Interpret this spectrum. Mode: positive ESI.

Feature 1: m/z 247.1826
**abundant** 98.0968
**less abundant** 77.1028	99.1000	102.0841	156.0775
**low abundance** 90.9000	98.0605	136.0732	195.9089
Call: Tentatively mepivacaine, Cc1cccc(C)c1NC(=O)C1CCCCN1C (C15H22N2O, [M+H]+). It comes off at 3.1 min.
Candidates for C15H22N2O [M+H]+, with the chance of each: mepivacaine, Cc1cccc(C)c1NC(=O)C1CCCCN1C: 0.61; something else: 0.39

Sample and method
Mass spectrometer: maXis
Extract: methanol
Dose: 10 µM
Run type: standard
Title: NIH Pharmacologically Active Library
MassIVE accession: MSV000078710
